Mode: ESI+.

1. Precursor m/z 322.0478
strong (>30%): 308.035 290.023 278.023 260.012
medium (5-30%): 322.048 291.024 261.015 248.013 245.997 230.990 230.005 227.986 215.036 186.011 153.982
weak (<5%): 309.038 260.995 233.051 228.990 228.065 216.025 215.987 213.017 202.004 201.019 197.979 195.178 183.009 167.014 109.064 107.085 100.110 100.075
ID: Candidate ion formulas, none certain: C13H12N3O5S+, score 0.18. Precursor loses CH4O to 290.023. RT = 1.0 min

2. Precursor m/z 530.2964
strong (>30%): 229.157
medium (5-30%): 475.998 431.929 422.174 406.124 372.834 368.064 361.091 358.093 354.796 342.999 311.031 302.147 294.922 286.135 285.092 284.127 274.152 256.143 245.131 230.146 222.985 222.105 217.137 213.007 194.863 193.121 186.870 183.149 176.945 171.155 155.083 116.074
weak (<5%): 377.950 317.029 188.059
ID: Best ion formula, uncertain: C27H40N5O6+. RT = 3.5 min.
Annotated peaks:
  302.147: C11H20N5O5+
  286.135: C19H16N3+
  285.092: C20H13O2+
  274.152: C10H20N5O4+
  245.131: C19H17+
  183.149: C10H19N2O+
  155.083: C7H11N2O2+
Ranked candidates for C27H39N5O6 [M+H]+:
  0.15 CCC(C)C(NC(=O)C1CCCN1C(=O)C(Cc1ccccc1)NC(=O)C1CCCN1C(=O)CN)C(=O)O
  0.03 CCC(C)C(NC(=O)C1CCCN1C(=O)C(Cc1ccccc1)NC(=O)CNC(=O)C1CCCN1)C(=O)O (in silico)
  0.82 not listed

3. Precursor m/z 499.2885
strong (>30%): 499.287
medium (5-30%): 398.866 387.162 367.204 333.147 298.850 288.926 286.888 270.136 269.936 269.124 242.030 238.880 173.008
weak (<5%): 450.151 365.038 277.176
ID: Best ion formula, uncertain: C24H44NaO9+. This ion alone may not settle the call. RT = 4.5 min

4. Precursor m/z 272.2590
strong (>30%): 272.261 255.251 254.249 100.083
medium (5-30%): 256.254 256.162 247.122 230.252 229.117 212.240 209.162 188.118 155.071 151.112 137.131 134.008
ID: Best ion formula, uncertain: C16H34NO2+. Some main peaks are unassigned, so the spectrum may be mixed. RT = 5.1 min

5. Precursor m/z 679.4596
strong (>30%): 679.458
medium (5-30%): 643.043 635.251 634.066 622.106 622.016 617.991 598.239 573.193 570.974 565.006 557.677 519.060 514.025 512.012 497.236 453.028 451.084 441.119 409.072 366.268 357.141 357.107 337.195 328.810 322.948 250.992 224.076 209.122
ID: Best ion formula, uncertain: C33H68NaO12+. This ion alone may not settle the call. Some main peaks are unassigned, so the spectrum may be mixed. RT = 5.5 min

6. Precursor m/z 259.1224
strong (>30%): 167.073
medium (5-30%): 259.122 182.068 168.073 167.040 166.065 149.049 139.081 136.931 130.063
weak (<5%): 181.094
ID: Candidate ion formulas, none certain: C18H15N2+, score 0.68. The first would be C18H14N2 as [M+H]+. RT = 5.7 min

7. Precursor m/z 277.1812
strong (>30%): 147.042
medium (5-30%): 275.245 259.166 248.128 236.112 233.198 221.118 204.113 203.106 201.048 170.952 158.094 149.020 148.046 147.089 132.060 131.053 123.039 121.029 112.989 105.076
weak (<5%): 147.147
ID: Ion formula C17H25O3+; adduct and structure open. This scan alone may not settle the call. Some main peaks are unassigned, so the spectrum may be mixed. RT = 5.8 min

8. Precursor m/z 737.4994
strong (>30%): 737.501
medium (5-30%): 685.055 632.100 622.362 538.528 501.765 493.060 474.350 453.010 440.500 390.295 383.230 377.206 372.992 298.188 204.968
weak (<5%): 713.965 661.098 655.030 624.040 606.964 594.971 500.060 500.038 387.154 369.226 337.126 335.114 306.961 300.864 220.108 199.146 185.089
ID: Best ion formula, uncertain: C36H74NaO13+. This ion alone may not settle the call. RT = 5.8 min

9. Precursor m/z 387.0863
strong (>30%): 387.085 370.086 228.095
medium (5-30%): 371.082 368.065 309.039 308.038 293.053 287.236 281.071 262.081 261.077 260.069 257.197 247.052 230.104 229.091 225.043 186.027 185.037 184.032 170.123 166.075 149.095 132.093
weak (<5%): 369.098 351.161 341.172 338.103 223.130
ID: Candidate ion formulas, none certain: C15H19N2O8S+, score 0.10. Precursor loses C6H6 to 309.039. RT = 6.4 min

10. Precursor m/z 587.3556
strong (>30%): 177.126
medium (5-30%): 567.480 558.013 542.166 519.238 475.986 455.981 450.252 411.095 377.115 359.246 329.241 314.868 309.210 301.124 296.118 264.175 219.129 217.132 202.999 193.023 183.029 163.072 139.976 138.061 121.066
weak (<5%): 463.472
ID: Best ion formula, uncertain: C34H51O8+. RT = 6.9 min.
Annotated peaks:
  359.246: C19H35O6+
  301.124: C21H17O2+
  183.029: C8H7O5+
  177.126: C12H17O+
Ranked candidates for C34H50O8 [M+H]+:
  0.41 Cc1cc(CCC(=O)OCCOCCOCCOC(=O)CCc2cc(C)c(O)c(C(C)(C)C)c2)cc(C(C)(C)C)c1O
  0.59 not listed

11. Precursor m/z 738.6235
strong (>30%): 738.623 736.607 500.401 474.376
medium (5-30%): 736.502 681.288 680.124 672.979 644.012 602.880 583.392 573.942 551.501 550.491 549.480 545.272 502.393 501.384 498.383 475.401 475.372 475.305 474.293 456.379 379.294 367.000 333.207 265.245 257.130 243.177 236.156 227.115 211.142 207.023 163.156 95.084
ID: Best ion formula, uncertain: C44H84NO7+. RT = 7.0 min

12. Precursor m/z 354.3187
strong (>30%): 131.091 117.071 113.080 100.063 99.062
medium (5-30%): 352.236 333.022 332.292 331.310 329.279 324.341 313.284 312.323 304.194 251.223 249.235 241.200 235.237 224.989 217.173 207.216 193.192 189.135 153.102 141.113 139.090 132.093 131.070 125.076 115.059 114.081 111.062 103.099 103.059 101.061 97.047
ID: Fragments with one fitting formula: 117.071 C9H9+, 101.061 C5H9O2+. RT = 7.2 min

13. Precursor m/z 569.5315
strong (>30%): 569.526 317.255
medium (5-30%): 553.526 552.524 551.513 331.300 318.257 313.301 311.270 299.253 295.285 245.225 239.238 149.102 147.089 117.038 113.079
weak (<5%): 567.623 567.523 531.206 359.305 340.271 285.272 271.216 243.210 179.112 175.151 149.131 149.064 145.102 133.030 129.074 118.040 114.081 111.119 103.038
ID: Fragments with one fitting formula: 145.102 C11H13+, 103.038 C4H7O3+. RT = 7.7 min

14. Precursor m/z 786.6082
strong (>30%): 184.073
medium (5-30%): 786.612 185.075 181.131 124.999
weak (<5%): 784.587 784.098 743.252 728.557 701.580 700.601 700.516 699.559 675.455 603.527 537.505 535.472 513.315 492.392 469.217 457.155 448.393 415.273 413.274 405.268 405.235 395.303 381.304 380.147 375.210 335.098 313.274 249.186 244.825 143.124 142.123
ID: A weak lead: SM 38:4;O3, C43H81N2O7P, [M+NH4]+. RT = 7.9 min.
Annotated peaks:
  786.612: precursor
  249.186: C16H25O2+

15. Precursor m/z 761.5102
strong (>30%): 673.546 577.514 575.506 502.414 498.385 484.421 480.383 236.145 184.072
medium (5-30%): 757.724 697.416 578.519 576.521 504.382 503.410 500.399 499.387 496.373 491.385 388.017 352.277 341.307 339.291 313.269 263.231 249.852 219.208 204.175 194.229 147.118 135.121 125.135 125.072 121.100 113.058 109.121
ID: Fragments with one fitting formula: 147.118 C11H15+, 125.072 C6H9N2O+. RT = 8.1 min

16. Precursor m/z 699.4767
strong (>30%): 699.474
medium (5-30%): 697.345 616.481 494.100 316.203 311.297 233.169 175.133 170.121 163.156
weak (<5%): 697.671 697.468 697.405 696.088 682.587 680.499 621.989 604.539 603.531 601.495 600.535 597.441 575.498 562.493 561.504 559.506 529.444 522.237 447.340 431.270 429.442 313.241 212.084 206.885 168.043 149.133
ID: Fragments with one fitting formula: 163.156 C6H19N4O+, 149.133 C11H17+. RT = 8.2 min

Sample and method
Instrument: maXis
Study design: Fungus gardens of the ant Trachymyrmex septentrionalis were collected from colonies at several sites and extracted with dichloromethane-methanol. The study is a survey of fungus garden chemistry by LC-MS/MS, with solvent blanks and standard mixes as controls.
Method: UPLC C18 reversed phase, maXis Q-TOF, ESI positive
Run type: blank
Project: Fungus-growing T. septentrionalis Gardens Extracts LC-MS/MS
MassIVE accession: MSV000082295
